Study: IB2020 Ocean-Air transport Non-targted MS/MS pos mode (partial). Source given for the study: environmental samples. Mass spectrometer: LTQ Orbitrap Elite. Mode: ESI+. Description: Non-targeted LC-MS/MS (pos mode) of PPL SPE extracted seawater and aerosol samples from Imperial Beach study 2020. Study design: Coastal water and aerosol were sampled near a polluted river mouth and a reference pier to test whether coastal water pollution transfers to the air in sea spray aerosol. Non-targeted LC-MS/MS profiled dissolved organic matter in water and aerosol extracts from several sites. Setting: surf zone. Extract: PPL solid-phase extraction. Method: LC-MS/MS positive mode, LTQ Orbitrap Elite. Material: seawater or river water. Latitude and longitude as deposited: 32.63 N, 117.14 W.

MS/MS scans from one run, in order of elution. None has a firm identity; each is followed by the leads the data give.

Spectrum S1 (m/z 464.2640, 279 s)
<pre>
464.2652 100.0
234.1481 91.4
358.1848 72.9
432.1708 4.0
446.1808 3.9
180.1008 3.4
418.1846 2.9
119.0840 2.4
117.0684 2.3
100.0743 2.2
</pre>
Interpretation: Candidate ion formulas, none certain: C25H38NO7+ (score 0.56, explains 51%). Under C25H38NO7+: main product ions: 358.1848 C17H28NO7+, 234.1481 C14H20NO2+.

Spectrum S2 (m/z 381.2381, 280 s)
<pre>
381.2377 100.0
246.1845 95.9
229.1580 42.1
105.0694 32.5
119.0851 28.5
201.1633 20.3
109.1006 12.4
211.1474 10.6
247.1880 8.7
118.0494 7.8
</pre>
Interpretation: Candidate ion formulas, none certain: C20H33N2O5+ (score 0.90, explains 74%). Under C20H33N2O5+: assigned ions: 246.1845 C16H24NO+, 229.1580 C16H21O+, 201.1633 C15H21+, 119.0851 C9H11+, 118.0494 C4H8NO3+, 109.1006 C8H13+, 105.0694 C8H9+.

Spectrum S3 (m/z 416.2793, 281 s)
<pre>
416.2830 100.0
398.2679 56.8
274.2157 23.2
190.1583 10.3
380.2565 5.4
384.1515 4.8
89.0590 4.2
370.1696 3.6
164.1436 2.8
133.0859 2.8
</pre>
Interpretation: Candidate ion formulas, none certain: C25H38NO4+ (score 0.97, explains 59%). If right, neutral C25H37NO4, [M+H]+. Under C25H38NO4+: main product ions: 398.2679 C25H36NO3+, 380.2565 C25H34NO2+, 274.2157 C18H28NO+, 190.1583 C13H20N+, 164.1436 C11H18N+. Losses from the precursor: H2O to 398.2679.

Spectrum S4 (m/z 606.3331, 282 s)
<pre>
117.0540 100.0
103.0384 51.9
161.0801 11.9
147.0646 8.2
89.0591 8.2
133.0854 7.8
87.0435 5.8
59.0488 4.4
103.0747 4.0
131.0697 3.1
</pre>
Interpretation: [M+NH4]+ of C25H48O15, probably COC(=O)COCCOCCOCCOCCOCCOCCOCCOCCOCCOCCOCC(=O)O. Likely class: Carboxylic acids and derivatives.
Peaks:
  59.0488 C3H7O+
  87.0435 C4H7O2+
  89.0591 C4H9O2+
  103.0384 C4H7O3+
  103.0747 C5H11O2+
  117.0540 C5H9O3+ (piece *CCOCC(=O)OC)
  133.0854 C6H13O3+
  147.0646 C6H11O4+
  161.0801 C7H13O4+ (piece *CCOCCOCC(=O)OC)
Chance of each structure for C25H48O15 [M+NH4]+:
  0.71 COC(=O)COCCOCCOCCOCCOCCOCCOCCOCCOCCOCCOCC(=O)O
  0.29 other

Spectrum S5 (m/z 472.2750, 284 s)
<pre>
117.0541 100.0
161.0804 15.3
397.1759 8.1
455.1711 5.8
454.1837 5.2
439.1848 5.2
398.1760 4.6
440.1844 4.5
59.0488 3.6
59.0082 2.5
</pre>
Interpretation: Tentative composition C20H42NO11+. This scan alone may not settle the call.
Peaks:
  117.0541 C5H9O3+
  161.0804 C7H13O4+
Chance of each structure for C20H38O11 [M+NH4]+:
  0.10 COCC(OC)C(OC1OC(COC)C(OC)C(OC)C1OC)C(OC)C(C=O)OC
  0.05 CCOC1OC(OC)C(OC)C(OC)C1OC1OC(COC)C(OC)C(OC)C1OC
  0.03 COCC(=O)C(OC1OC(COC)C(OC)C(OC)C1OC)C(OC)C(COC)OC
  0.03 Methyl cellulose, COCC1OC(OC2C(COC)OC(OC)C(OC)C2OC)C(OC)C(OC)C1OC
  0.79 other

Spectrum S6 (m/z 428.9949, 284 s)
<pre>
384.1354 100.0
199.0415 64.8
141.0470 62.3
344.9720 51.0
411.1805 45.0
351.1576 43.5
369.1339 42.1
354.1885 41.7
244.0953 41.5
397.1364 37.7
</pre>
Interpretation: No annotation.

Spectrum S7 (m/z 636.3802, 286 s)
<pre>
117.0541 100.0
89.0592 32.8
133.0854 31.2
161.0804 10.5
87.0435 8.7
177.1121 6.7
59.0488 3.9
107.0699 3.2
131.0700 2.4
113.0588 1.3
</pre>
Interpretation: [M+NH4]+ of C27H54O15, probably COC(=O)COCCOCCOCCOCCOCCOCCOCCOCCOCCOCCOCCOCCO. Likely class: Carboxylic acids and derivatives.
Peaks:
  87.0435 C4H7O2+
  89.0592 C4H9O2+ (piece *CCOCCO)
  117.0541 C5H9O3+
  133.0854 C6H13O3+ (piece *CCOCCOCCO)
  161.0804 C7H13O4+
  177.1121 C8H17O4+ (piece *CCOCCOCCOCCO)
Chance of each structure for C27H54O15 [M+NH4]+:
  0.74 COC(=O)COCCOCCOCCOCCOCCOCCOCCOCCOCCOCCOCCOCCO
  0.06 O=C(O)CCOCCOCCOCCOCCOCCOCCOCCOCCOCCOCCOCCOCCO
  0.20 other

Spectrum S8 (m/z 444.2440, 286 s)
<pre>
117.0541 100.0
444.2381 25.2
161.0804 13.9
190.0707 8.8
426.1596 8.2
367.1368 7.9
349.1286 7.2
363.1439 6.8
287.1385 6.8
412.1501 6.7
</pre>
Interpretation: C18H38NO11+; most likely C18H34O11 as [M+NH4]+. No structure assigned. Likely class: Carboxylic acids and derivatives.
Peaks:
  117.0541 C5H9O3+
  161.0804 C7H13O4+
  190.0707 C7H12NO5+
  444.2381 C18H38NO11+ (precursor)
Chance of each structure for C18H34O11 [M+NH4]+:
  0.44 O=C(O)CCOCCOCCOCCOCCOCCOCCOCCC(=O)O
  0.07 COC(=O)COCCOCCOCCOCCOCCOCCOCCC(=O)O
  0.04 COCC1OC(COC)(OC2OC(CO)C(O)C(OC)C2OC)C(OC)C1OC
  0.04 COC(=O)COCCOCCOCCOCCOCCOCCOCC(=O)OC
  0.03 COCC1(OC2OC(CO)C(OC)C(OC)C2OC)OC(CO)C(OC)C1OC
  0.38 other

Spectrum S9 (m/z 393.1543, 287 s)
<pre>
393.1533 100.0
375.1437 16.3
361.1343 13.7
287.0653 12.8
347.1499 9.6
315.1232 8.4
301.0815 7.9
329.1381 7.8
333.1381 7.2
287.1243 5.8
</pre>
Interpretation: The ion is C20H25O8+. This scan alone may not settle the call.

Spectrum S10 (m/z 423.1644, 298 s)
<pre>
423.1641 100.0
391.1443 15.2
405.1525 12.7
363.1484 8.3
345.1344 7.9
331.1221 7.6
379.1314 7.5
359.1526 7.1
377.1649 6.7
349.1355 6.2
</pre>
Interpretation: The ion is C21H27O9+. This scan alone may not settle the call.

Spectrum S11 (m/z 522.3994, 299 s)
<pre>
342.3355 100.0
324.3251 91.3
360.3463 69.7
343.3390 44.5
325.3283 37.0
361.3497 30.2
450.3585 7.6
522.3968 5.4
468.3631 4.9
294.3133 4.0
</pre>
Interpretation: A weak lead: HexSPB 21:0;O3, C27H55NO8, [M+H]+.
Peaks:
  294.3133 C20H40N+
  324.3251 C21H42NO+
  342.3355 C21H44NO2+
  360.3463 C21H46NO3+
  522.3968 C27H56NO8+ (precursor)

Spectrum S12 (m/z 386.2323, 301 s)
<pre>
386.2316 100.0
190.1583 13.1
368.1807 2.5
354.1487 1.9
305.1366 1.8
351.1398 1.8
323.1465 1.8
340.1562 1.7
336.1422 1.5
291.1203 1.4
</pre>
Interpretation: Tentative composition C23H32NO4+.

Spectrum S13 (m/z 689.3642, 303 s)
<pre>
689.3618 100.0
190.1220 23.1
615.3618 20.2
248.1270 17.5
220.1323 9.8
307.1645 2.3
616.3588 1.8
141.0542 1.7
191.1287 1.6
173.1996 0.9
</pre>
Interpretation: Candidate ion formulas, none certain: C36H53N2O11+ (score 0.18, explains 80%). Losses from the precursor: C2H2O3 to 615.3618. Fragments with one fitting formula: 141.0542 C7H9O3+.

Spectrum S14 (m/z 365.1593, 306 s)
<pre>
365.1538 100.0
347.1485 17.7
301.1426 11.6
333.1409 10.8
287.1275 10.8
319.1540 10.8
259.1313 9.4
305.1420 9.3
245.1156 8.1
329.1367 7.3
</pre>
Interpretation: Losses from the precursor: H2O to 347.1485, 2 H2O to 329.1367, CH2O2 + H2O to 301.1426.

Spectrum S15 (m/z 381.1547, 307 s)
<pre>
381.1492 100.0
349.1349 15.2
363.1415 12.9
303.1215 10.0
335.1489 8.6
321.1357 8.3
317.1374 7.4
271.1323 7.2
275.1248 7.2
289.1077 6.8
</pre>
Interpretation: Losses from the precursor: CH2O2 to 335.1489, CH2O2 + H2O to 317.1374.

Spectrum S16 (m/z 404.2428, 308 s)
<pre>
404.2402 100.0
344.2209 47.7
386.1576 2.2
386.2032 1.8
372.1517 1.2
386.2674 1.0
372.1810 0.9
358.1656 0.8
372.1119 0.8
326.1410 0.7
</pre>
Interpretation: The ion is C23H34NO5+. This scan alone may not settle the call.
Peaks:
  344.2209 C21H30NO3+ (loss of C2H4O2)
  404.2402 C23H34NO5+ (precursor)

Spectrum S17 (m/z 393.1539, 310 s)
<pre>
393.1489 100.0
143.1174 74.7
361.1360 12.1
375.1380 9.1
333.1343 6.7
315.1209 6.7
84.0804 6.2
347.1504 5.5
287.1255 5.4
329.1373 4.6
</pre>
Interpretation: Fragments with one fitting formula: 143.1174 C7H15N2O+, 84.0804 C5H10N+.

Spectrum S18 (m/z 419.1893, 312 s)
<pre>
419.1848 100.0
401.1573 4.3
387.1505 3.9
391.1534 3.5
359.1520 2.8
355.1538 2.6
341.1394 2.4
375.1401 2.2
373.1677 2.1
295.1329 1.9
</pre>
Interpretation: Tentative composition C17H32NaO10+. This ion alone may not settle the call.

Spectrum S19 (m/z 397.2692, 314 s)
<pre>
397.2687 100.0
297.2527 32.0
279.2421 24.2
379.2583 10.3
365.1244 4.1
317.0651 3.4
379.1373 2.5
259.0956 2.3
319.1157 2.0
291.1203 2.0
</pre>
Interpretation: Candidate ion formulas, none certain: C21H37N2O5+ (score 0.79, explains 36%). If right, neutral C21H36N2O5, [M+H]+. Under C21H37N2O5+: assigned ions: 379.2583 C21H35N2O4+, 297.2527 C17H33N2O2+, 279.2421 C17H31N2O+. Losses from the precursor: H2O to 379.2583.

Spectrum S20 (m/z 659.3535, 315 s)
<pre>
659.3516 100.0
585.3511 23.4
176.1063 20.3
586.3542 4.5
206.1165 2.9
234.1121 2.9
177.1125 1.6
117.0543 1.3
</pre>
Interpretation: Losses from the precursor: C2H2O3 to 585.3511. Fragments with one fitting formula: 117.0543 C5H9O3+.

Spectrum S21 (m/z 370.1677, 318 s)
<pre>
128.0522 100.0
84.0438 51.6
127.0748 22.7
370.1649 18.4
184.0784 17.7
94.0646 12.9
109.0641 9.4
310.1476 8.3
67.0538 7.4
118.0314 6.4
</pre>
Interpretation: C18H28NO5S+; most likely C18H27NO5S as [M+H]+. No structure assigned.
Peaks:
  67.0538 C5H7+
  84.0438 C4H6NO+
  94.0646 C6H8N+
  109.0641 C7H9O+
  118.0314 C4H8NOS+
  127.0748 C7H11O2+
  128.0522 C6H10NS+
  184.0784 C9H14NOS+
  370.1649 C18H28NO5S+ (precursor)

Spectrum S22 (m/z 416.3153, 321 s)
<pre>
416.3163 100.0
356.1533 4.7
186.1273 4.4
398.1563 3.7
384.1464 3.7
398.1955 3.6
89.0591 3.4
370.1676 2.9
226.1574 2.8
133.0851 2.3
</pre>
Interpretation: Tentative composition C26H42NO3+.

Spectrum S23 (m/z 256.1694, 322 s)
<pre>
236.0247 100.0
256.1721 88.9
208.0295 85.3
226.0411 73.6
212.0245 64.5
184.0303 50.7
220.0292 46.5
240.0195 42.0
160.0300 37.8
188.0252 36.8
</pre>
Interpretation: Tentative composition C17H22NO+.

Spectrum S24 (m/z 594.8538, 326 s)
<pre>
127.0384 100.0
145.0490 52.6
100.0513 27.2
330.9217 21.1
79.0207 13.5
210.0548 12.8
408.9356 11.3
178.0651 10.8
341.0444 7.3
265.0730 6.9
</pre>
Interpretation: Fragments with one fitting formula: 145.0490 C6H9O4+, 127.0384 C6H7O3+.

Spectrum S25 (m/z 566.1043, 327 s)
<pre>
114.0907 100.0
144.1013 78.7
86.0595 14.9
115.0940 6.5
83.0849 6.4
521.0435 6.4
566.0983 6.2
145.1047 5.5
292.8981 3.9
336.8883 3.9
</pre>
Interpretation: Fragments with one fitting formula: 144.1013 C7H14NO2+, 114.0907 C6H12NO+, 86.0595 C4H8NO+, 83.0849 C6H11+.

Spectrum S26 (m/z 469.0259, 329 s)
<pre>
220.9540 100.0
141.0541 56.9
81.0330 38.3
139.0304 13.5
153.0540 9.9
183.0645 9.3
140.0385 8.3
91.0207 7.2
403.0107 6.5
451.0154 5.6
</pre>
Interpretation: Fragments with one fitting formula: 153.0540 C8H9O3+, 141.0541 C7H9O3+, 81.0330 C5H5O+.

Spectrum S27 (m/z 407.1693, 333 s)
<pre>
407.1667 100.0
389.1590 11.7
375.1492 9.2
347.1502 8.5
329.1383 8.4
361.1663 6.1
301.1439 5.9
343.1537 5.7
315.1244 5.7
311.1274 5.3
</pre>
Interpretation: C21H27O8+; most likely C21H26O8 as [M+H]+. No structure assigned.

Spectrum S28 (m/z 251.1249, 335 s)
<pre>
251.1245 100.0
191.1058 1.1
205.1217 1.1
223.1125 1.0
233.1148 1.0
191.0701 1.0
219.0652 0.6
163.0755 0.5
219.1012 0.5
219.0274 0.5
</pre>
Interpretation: Tentative composition C12H20NaO4+. This scan alone may not settle the call.

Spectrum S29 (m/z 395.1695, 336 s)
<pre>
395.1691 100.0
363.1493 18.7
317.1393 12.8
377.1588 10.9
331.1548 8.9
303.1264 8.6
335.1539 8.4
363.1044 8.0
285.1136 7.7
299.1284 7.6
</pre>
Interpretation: C20H27O8+; most likely C20H26O8 as [M+H]+. No structure assigned.

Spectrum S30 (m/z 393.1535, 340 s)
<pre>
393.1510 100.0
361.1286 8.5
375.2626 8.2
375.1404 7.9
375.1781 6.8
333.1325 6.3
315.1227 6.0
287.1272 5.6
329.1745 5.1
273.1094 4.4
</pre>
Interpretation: The ion is C20H25O8+.
